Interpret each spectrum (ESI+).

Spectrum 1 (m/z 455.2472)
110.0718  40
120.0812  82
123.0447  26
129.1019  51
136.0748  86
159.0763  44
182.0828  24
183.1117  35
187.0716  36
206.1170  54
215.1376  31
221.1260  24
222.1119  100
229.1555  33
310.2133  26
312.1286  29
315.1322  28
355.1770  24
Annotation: By mass alone: 123.0447 C7H7O2+, 120.0812 C8H10N+. Often a marker: 120.0812 (phenylalanine immonium); isomers are possible. Elutes at 3.3 min.

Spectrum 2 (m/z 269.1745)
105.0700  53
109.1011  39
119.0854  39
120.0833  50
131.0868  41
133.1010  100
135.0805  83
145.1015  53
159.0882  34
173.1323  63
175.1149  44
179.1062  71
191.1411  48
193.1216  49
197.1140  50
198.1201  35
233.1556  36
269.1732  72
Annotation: The ion is C15H25O4+. Elutes at 3.4 min.

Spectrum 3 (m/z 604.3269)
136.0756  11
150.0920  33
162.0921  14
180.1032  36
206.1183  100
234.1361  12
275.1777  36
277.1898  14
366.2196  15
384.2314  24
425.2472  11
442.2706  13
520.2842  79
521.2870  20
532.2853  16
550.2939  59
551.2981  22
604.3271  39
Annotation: Precursor loses 3 H2O to 550.2939. By mass alone: 150.0920 C9H12NO+, 136.0756 C8H10NO+. Elutes at 3.6 min.

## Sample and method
Organisms in the study include: Homo sapiens, Rattus norvegicus
Acquired on: maXis
Preparation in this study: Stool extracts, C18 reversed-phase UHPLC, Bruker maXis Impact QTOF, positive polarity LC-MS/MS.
Sample metadata: method: C18 RP-UHPLC, positive mode, Bruker maXis Impact; material: stool
Data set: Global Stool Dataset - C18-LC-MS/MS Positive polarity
